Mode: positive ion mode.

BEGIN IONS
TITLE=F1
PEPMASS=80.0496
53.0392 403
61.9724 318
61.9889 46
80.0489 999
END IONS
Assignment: Ion formula probably C5H6N+. Confidence 0.54.
Peaks: 53.0392 C4H5+ | 80.0489 precursor

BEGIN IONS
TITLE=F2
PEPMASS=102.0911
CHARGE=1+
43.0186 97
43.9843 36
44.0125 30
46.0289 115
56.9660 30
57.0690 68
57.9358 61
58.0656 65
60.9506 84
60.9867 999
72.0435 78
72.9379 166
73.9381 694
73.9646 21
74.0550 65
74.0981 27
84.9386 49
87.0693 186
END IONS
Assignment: Ion formula probably C5H12NO+. The call may need more than this one scan. Much of the strong signal is not assigned to this ion.

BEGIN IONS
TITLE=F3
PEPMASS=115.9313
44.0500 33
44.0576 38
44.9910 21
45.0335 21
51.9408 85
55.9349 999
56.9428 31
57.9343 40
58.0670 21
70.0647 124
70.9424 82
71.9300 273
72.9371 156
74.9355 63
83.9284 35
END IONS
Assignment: Reads as inorganic or metal-containing ion. Confidence 0.80.

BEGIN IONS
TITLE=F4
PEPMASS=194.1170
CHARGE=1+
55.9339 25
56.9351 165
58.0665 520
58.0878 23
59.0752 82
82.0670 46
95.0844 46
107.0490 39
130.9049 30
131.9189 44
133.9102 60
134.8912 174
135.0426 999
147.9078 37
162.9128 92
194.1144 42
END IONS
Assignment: Ion formula probably C11H16NO2+. The call may need more than this one scan.

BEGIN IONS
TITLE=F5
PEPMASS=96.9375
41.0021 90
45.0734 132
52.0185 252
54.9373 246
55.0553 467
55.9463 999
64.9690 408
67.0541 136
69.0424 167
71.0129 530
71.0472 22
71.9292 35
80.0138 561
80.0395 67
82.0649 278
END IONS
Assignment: No confident formula. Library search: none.

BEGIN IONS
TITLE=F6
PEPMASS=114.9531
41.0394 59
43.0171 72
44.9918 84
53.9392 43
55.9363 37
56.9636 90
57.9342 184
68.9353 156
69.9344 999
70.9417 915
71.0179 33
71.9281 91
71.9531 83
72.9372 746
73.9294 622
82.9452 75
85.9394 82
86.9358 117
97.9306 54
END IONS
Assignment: Reads as inorganic or metal-containing ion. Confidence 0.80.

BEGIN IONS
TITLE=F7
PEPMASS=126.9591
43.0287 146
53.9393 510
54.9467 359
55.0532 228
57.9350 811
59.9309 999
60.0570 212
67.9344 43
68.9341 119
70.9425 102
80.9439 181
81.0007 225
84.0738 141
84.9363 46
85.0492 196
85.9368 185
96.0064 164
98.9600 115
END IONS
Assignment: Reads as inorganic or metal-containing ion. Confidence 0.65.

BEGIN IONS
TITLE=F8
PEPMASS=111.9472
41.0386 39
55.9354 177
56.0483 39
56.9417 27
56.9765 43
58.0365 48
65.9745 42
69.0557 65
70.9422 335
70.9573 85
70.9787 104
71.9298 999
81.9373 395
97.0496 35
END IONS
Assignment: Reads as inorganic or metal-containing ion. Confidence 0.80.

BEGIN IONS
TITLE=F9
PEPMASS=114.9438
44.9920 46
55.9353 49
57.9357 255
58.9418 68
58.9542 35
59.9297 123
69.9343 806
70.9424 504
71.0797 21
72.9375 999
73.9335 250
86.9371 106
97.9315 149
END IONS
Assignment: Reads as inorganic or metal-containing ion. Confidence 0.80.

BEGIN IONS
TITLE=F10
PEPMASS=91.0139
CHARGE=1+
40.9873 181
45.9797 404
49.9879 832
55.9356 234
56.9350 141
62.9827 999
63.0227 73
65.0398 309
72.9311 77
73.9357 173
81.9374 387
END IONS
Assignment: Reads as inorganic or metal-containing ion. Confidence 0.80.

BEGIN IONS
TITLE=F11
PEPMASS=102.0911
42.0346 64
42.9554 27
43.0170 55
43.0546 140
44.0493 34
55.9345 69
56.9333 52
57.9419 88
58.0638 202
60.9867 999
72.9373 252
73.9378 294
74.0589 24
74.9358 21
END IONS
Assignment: Ion formula probably C5H12NO+. The call may need more than this one scan. Much of the strong signal is not assigned to this ion.

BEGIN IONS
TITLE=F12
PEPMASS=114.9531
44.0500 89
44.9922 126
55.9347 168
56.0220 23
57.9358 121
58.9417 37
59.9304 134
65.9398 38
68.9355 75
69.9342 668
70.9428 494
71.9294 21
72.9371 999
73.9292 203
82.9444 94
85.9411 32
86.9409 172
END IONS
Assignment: Reads as inorganic or metal-containing ion. Confidence 0.80.

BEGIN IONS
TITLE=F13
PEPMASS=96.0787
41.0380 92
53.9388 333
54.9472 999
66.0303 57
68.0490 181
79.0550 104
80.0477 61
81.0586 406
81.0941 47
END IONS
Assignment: Small ions: 68.0490 C4H6N+, 41.0380 C3H5+. No confident formula. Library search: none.

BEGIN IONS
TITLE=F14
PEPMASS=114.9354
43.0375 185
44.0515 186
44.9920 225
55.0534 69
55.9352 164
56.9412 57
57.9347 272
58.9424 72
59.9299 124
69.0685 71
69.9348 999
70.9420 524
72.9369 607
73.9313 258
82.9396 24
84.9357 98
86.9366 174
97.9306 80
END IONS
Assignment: Reads as inorganic or metal-containing ion. Confidence 0.80.

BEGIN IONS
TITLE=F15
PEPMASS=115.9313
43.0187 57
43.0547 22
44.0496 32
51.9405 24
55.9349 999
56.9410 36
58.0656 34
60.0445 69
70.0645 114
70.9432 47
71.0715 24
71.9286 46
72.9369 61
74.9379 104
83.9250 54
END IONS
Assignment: Reads as inorganic or metal-containing ion. Confidence 0.80.

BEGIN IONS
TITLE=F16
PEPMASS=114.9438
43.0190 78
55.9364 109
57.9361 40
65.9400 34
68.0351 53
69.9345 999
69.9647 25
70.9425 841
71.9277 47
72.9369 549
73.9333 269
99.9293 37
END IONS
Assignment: Reads as inorganic or metal-containing ion. Confidence 0.80.

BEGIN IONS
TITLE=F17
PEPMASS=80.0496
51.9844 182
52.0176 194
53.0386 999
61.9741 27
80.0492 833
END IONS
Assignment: Tentatively Pyridine, c1ccncc1 (C5H5N, [M+H]+). Confidence 0.59.
Ranked candidates: Pyridine, c1ccncc1 as [M+H]+, p=0.59 | 1H-pyrrol-2-ylmethanol, OCc1ccc[nH]1 as [M+H-H2O]+, p=0.04 | 3,4-dihydropyridin-4-ol, OC1C=CN=CC1 as [M+H-H2O]+, p=0.04 | not listed, p=0.33
Peaks: 52.0176 C3H2N+ | 53.0386 C4H5+ | 80.0492 precursor

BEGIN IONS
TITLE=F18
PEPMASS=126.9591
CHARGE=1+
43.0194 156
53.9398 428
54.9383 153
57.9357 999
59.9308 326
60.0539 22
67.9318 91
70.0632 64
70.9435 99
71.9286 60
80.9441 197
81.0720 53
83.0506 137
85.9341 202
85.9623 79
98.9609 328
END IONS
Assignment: Reads as inorganic or metal-containing ion. Confidence 0.65.

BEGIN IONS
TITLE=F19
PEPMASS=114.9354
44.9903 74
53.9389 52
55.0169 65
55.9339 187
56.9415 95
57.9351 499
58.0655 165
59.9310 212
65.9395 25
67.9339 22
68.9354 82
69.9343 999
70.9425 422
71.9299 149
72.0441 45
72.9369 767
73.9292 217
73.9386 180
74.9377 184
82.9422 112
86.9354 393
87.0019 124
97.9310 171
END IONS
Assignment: Reads as inorganic or metal-containing ion. Confidence 0.80.

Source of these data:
Sample origin: Homo sapiens
Acquired on: 6545 Q-TOF LC/MS
Study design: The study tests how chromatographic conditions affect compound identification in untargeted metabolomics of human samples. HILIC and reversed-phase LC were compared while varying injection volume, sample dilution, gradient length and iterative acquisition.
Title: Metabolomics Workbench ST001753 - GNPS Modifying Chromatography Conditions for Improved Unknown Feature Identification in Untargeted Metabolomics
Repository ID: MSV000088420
